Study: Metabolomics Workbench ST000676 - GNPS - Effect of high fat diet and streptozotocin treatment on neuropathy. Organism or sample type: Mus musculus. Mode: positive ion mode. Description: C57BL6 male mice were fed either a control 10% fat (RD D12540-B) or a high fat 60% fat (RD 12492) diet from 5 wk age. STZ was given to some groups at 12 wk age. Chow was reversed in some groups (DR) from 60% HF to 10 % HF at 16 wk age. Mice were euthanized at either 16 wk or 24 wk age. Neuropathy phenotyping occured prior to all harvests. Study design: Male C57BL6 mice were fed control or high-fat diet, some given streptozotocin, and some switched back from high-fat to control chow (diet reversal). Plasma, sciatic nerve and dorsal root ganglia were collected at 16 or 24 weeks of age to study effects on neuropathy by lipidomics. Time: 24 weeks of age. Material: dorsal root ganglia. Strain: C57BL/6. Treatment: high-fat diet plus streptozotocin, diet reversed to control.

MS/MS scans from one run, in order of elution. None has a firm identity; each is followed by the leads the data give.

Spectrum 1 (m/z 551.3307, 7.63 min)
327.0792 132 C18H16O4P+
383.1400 189 C22H24O4P+ loss of C12H24
439.2013 367 C26H32O4P+ loss of C8H16
495.2651 897 C30H40O4P+ loss of C4H8
551.3295 999 precursor
ID: Likely formula C34H47O4P ([M+H]+, ion C34H48O4P+).
Chance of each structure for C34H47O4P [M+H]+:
  bis(2,4-ditert-butylphenyl) phenyl phosphate, CC(C)(C)c1ccc(OP(=O)(Oc2ccccc2)Oc2ccc(C(C)(C)C)cc2C(C)(C)C)c(C(C)(C)C)c1 28%
  CC(C)(C)c1ccc(OP(=O)(Oc2ccc(C(C)(C)C)cc2)Oc2ccc(C(C)(C)C)cc2C(C)(C)C)cc1 (in silico) 3%
  something else 69%

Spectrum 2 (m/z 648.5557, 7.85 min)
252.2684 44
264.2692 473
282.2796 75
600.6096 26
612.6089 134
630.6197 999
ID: Tentative composition C40H74NO5+. Some main peaks are unassigned, so the spectrum may be mixed.

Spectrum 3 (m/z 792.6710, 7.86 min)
184.0735 11
252.2697 17 C17H34N+
264.2697 158 C18H34N+
282.2795 21 C18H36NO+
444.3336 7 C24H46NO6+
600.6091 19 C41H78NO+ loss of C7H12O6
612.6101 135 C42H78NO+ loss of C6H12O6
614.6263 36 C42H80NO+ loss of C6H10O6
630.6216 66 C42H80NO2+ loss of C6H10O5
790.1445 10
792.6735 999 precursor
ID: A weak lead: HexCer 42:2;O2, C48H91NO8, [M+H-H2O]+.

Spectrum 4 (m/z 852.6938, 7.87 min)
184.0725 92
185.0750 33
262.2529 22
264.2696 43 C18H34N+
290.2800 28
612.6263 50 C39H82NO3+
630.6268 87
654.6091 181 C48H78+•
654.6429 52 C41H84NO4+ loss of C9H10O5
656.6230 49
672.6332 251
690.6108 30
690.6568 20
766.6541 27
792.6974 24
793.5718 49
834.6829 999 C50H92NO8+ loss of H2O
ID: Likely formula C50H93NO9 ([M+H]+, ion C50H94NO9+). A better scan would help confirm this.

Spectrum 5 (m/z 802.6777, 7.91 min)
184.0735 44
266.2847 21
284.2955 35
356.3517 32
604.6025 61 C40H78NO2+ loss of C6H14O7
622.6144 543 C40H80NO3+ loss of C6H12O6
640.6249 999 C40H82NO4+ loss of C6H10O5
784.6665 31
802.6796 472 precursor
ID: Probably HexCer 40:0;O3, C46H91NO9, as [M+H]+.

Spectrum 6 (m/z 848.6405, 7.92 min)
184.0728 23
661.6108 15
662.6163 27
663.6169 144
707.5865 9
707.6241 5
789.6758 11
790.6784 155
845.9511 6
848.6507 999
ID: Tentative composition C48H90NNaO7P+. The selected precursor is its M+2 isotope peak.

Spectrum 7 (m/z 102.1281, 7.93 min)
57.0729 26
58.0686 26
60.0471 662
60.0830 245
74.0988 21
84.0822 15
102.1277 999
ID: Tentative composition C6H16N+.

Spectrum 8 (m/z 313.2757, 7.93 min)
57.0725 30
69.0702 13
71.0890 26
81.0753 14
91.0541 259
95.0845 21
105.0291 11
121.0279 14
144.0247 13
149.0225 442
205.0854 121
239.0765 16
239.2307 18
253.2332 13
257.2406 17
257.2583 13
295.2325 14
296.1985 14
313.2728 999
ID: Tentative composition C19H37O3+. A better scan would help confirm this.

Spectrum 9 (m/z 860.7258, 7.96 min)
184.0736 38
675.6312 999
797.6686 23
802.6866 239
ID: Tentative composition C49H100N2O7P+. The selected precursor is its M+1 isotope peak.

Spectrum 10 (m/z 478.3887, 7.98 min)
88.1130 999 C5H14N+
338.3830 28
340.3588 103 C22H46NO+ loss of C7H6O3
396.4124 30
478.3887 767 precursor
ID: Tentative composition C29H52NO4+. Class: Steroids and steroid derivatives.

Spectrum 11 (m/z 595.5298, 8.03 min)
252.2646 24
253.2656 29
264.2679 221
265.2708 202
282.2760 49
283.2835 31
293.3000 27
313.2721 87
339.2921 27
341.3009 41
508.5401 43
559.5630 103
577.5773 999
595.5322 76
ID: Tentative composition C37H71O5+. Some main peaks are unassigned, so the spectrum may be mixed.

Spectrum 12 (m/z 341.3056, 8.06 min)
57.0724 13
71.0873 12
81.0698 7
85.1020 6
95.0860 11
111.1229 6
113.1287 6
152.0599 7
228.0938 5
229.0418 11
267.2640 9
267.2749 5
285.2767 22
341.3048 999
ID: Composition C21H41O3+; not identified further.

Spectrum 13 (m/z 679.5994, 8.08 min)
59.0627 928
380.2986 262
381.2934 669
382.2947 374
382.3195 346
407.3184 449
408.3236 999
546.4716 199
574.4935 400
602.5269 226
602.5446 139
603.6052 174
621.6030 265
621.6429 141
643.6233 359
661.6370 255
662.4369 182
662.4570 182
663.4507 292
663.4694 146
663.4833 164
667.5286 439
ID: Composition C41H79N2O5+; not identified further. Another ion of the same compound would help confirm this.

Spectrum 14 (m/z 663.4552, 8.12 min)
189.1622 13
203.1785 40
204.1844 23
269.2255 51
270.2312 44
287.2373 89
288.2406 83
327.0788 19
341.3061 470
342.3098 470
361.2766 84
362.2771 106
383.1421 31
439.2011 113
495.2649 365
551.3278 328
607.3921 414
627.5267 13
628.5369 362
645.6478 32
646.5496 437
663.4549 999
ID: Tentative composition C42H64O4P+.

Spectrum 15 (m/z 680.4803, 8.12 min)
439.2064 47
495.2670 183 C30H40O4P+ loss of C12H27N
551.3279 195 C34H48O4P+ loss of C8H19N
607.3920 301 C38H56O4P+ loss of C4H11N
663.4553 999 C42H64O4P+ loss of NH3
680.4818 180 precursor
ID: [M+NH4]+ of C42H63O4P; best candidate, uncertain: Tris(2,4-di-tert-butylphenyl)phosphate, CC(C)(C)c1ccc(OP(=O)(Oc2ccc(C(C)(C)C)cc2C(C)(C)C)Oc2ccc(C(C)(C)C)cc2C(C)(C)C)c(C(C)(C)C)c1.
Chance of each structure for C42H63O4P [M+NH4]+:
  Tris(2,4-di-tert-butylphenyl)phosphate, CC(C)(C)c1ccc(OP(=O)(Oc2ccc(C(C)(C)C)cc2C(C)(C)C)Oc2ccc(C(C)(C)C)cc2C(C)(C)C)c(C(C)(C)C)c1 61%
  tris(3,5-ditert-butylphenyl) phosphate, CC(C)(C)c1cc(OP(=O)(Oc2cc(C(C)(C)C)cc(C(C)(C)C)c2)Oc2cc(C(C)(C)C)cc(C(C)(C)C)c2)cc(C(C)(C)C)c1 4%
  something else 35%
